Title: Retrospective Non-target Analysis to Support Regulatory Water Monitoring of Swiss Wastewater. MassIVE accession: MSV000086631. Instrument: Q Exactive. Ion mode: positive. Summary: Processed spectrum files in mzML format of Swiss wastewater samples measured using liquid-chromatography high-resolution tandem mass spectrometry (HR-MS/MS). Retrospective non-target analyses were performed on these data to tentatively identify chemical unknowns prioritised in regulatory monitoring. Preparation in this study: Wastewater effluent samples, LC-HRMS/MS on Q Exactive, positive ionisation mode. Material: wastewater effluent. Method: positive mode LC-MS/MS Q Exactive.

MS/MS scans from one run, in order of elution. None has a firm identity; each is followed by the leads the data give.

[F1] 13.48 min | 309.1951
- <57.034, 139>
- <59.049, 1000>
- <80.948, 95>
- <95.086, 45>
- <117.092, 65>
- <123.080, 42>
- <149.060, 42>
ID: Small ions: 117.092 C6H13O2+, 59.049 C3H7O+, 57.034 C3H5O+.

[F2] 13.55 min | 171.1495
- <55.055, 36> = C4H7+
- <69.070, 68> = C5H9+
- <72.045, 431> = C3H6NO+ loss of C6H13N
- <83.086, 154> = C6H11+ loss of C3H8N2O
- <89.071, 743> = C3H9N2O+ loss of C6H10
- <93.070, 40> = C7H9+ loss of C2H10N2O
- <97.065, 61> = C6H9O+ loss of C3H10N2
- <111.081, 53> = C7H11O+ loss of C2H8N2
- <139.076, 30>
- <171.149, 1000> = C9H19N2O+ (precursor)
ID: Likely formula C9H18N2O ([M+H]+, ion C9H19N2O+).
Chance of each structure for C9H18N2O [M+H]+: 3-Cyclohexyl-1,1-dimethylurea, CN(C)C(=O)NC1CCCCC1 (47%); not listed (53%)

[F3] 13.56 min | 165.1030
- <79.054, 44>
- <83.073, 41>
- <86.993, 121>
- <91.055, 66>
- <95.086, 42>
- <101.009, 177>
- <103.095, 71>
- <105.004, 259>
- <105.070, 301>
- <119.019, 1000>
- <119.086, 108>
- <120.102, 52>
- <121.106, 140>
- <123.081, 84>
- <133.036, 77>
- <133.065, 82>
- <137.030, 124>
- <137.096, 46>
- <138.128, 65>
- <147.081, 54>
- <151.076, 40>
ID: Tentative composition C9H13N2O+. The call may need more than this one scan.

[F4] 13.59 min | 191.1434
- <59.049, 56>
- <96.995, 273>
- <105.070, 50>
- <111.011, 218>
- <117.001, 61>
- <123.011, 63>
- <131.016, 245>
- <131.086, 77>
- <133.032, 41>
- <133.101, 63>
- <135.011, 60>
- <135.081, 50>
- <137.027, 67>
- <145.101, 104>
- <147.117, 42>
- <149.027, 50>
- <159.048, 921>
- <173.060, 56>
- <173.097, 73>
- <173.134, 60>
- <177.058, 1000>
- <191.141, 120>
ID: Tentative composition C13H19O+. Much of the strong signal is not assigned to this ion.

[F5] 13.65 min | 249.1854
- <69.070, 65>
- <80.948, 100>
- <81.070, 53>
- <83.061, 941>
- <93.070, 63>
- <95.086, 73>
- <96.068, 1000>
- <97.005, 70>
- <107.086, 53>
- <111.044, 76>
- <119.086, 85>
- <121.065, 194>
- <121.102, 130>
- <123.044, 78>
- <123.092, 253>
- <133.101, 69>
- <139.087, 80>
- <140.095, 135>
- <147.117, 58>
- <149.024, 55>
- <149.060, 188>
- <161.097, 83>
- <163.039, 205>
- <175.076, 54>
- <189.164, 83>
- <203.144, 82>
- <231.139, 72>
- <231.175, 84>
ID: Ion formula C16H25O2+; adduct and structure open. A better scan would help confirm this.

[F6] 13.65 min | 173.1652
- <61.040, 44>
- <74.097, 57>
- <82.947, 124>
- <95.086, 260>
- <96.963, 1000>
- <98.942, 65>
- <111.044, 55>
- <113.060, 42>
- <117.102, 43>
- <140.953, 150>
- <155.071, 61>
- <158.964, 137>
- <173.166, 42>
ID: Likely formula C9H20N2O ([M+H]+, ion C9H21N2O+). Much of the strong signal is not assigned to this ion.

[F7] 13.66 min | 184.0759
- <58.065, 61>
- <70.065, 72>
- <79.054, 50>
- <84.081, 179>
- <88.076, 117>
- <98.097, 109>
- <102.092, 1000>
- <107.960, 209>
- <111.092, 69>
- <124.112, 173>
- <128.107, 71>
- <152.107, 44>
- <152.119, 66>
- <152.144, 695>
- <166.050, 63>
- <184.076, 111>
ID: Small ions: 111.092 C6H11N2+, 88.076 C4H10NO+, 58.065 C3H8N+.

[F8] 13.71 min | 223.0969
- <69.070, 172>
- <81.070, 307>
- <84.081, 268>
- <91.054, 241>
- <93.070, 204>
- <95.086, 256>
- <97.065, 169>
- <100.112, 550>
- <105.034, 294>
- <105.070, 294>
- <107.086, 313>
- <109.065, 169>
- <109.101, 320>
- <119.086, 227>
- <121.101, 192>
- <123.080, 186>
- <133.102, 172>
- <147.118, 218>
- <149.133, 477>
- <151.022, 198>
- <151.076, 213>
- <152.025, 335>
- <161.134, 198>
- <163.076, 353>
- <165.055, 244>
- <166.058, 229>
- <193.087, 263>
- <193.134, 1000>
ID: Mass differences fit CH2O to 193.087, C2H4O2 to 163.076, C5H8O4 to 91.054. Small ions: 147.118 C11H15+, 133.102 C10H13+, 123.080 C8H11O+, 121.101 C9H13+, 119.086 C9H11+, 109.101 C8H13+, 109.065 C7H9O+, 107.086 C8H11+, 105.070 C8H9+, 97.065 C6H9O+, 95.086 C7H11+, 93.070 C7H9+, 91.054 C7H7+, 84.081 C5H10N+, 81.070 C6H9+, 69.070 C5H9+.

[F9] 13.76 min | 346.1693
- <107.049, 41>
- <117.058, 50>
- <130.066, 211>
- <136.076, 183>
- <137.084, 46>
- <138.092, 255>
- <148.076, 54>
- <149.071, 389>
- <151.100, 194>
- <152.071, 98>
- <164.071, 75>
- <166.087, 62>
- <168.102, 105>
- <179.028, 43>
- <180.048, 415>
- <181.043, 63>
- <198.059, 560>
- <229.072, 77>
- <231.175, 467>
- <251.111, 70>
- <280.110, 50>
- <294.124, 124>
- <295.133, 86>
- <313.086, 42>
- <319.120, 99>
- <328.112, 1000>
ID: Small ions: 166.087 C9H12NO2+, 152.071 C8H10NO2+, 149.071 C8H9N2O+, 138.092 C8H12NO+, 136.076 C8H10NO+, 130.066 C9H8N+.

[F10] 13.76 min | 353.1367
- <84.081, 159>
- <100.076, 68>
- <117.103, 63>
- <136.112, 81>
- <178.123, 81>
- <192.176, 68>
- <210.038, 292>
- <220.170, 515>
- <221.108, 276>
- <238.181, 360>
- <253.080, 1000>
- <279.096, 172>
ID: Small ions: 136.112 C9H14N+, 117.103 C5H13N2O+, 100.076 C5H10NO+, 84.081 C5H10N+.

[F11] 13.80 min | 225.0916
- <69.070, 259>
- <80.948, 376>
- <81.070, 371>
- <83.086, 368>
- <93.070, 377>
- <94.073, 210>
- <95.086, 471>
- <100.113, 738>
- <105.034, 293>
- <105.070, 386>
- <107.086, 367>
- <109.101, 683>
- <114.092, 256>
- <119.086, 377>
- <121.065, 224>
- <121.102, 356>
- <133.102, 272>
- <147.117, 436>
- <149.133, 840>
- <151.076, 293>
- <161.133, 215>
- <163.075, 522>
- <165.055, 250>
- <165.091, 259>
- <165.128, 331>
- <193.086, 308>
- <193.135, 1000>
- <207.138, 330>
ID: Small ions: 147.117 C11H15+, 119.086 C9H11+, 114.092 C6H12NO+, 105.070 C8H9+, 100.113 C6H14N+, 93.070 C7H9+, 83.086 C6H11+, 69.070 C5H9+.

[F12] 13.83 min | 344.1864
- <55.972, 61>
- <74.061, 80> = C3H8NO+
- <80.948, 76>
- <81.070, 127> = C6H9+
- <91.054, 101> = C7H7+
- <93.070, 82> = C7H9+
- <95.086, 126> = C7H11+
- <116.050, 86> = C8H6N+
- <117.057, 192> = C8H7N+•
- <118.065, 151> = C8H8N+
- <130.066, 1000> = C9H8N+
- <149.061, 182> = C9H9O2+
- <177.805, 67>
- <188.045, 148>
- <198.059, 115>
- <216.039, 72>
- <229.072, 488>
- <231.175, 368> = C16H23O+
- <261.115, 128>
- <287.091, 103>
- <319.088, 73>
- <319.119, 387>
- <328.116, 127>
- <331.109, 80>
ID: Tentative composition C20H26NO4+.

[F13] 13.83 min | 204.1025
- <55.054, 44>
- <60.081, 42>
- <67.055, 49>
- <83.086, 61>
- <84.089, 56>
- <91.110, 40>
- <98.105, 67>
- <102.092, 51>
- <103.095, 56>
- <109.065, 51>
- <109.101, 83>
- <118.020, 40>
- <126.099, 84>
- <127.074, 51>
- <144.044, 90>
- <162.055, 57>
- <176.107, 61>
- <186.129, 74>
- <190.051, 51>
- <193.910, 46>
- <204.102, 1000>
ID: Tentative composition C12H14NO2+.

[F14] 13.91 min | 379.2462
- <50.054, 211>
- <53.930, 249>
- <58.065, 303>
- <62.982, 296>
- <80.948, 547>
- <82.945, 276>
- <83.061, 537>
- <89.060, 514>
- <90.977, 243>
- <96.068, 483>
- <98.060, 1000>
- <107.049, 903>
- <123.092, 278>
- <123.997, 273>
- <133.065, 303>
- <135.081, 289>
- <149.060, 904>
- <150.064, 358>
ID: Formula candidates: C18H31N6O3+ (score 0.17, explains 62%). Small ions: 135.081 C9H11O+, 123.092 C7H11N2+, 107.049 C7H7O+, 98.060 C5H8NO+, 89.060 C4H9O2+, 83.061 C4H7N2+, 58.065 C3H8N+.

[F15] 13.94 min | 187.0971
- <67.055, 477> = C5H7+
- <71.050, 54> = C4H7O+
- <81.070, 176> = C6H9+
- <83.086, 159> = C6H11+
- <85.029, 65> = C4H5O2+
- <85.065, 66> = C5H9O+
- <88.022, 648>
- <91.055, 55> = C7H7+ loss of C2H8O4
- <93.070, 57> = C7H9+ loss of C2H6O4
- <95.086, 215> = C7H11+ loss of C2H4O4
- <109.065, 76> = C7H9O+ loss of C2H6O3
- <109.102, 1000> = C8H13+ loss of CH2O4
- <111.044, 50> = C6H7O2+ loss of C3H8O2
- <111.081, 47> = C7H11O+ loss of C2H4O3
- <113.024, 242> = C5H5O3+ loss of C4H10O
- <113.060, 50> = C6H9O2+ loss of C3H6O2
- <119.086, 56>
- <127.039, 124> = C6H7O3+ loss of C3H8O
- <127.076, 89> = C7H11O2+ loss of C2H4O2
- <137.060, 52> = C8H9O2+ loss of CH6O2
- <137.097, 51>
- <141.055, 68> = C7H9O3+ loss of C2H6O
- <145.102, 131>
- <155.070, 55> = C8H11O3+ loss of CH4O
- <155.107, 72>
- <159.067, 66> = C7H11O4+ loss of C2H4
- <159.081, 68>
- <173.118, 71>
ID: Likely formula C9H14O4 ([M+H]+, ion C9H15O4+).

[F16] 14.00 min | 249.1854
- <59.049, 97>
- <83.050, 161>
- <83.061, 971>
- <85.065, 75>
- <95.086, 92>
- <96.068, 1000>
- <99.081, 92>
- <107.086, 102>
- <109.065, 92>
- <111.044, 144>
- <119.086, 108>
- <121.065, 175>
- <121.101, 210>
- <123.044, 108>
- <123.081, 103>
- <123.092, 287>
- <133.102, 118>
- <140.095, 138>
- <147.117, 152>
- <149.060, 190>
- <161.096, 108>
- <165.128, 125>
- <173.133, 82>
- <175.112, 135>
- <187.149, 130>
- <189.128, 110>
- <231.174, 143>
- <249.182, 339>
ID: Likely formula C16H24O2 ([M+H]+, ion C16H25O2+).

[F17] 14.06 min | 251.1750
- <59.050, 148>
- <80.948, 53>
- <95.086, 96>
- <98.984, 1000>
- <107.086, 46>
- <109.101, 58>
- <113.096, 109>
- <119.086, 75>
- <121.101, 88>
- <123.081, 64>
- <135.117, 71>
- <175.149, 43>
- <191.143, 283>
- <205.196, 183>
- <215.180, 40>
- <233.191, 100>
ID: Small ions: 135.117 C10H15+, 123.081 C8H11O+, 121.101 C9H13+, 119.086 C9H11+, 113.096 C7H13O+, 109.101 C8H13+, 95.086 C7H11+, 59.050 C3H7O+.

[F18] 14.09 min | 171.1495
- <55.055, 40> = C4H7+
- <69.070, 109> = C5H9+
- <72.045, 424> = C3H6NO+ loss of C6H13N
- <83.086, 161> = C6H11+ loss of C3H8N2O
- <89.071, 699> = C3H9N2O+ loss of C6H10
- <93.070, 37> = C7H9+ loss of C2H10N2O
- <95.086, 43> = C7H11+ loss of C2H8N2O
- <97.065, 62> = C6H9O+ loss of C3H10N2
- <107.086, 33> = C8H11+ loss of CH8N2O
- <111.081, 55> = C7H11O+ loss of C2H8N2
- <111.117, 44> = C8H15+ loss of CH4N2O
- <139.131, 29>
- <153.128, 29>
- <171.149, 1000> = C9H19N2O+ (precursor)
ID: Tentatively 3-Cyclohexyl-1,1-dimethylurea, CN(C)C(=O)NC1CCCCC1 (C9H18N2O, [M+H]+).
Chance of each structure for C9H18N2O [M+H]+: 3-Cyclohexyl-1,1-dimethylurea, CN(C)C(=O)NC1CCCCC1 (59%); not listed (41%)

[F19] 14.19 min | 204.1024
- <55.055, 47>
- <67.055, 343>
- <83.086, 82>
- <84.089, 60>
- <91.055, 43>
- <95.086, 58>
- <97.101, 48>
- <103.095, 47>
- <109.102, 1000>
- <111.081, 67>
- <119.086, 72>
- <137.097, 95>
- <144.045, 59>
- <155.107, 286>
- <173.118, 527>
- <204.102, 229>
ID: Tentative composition C12H14NO2+.
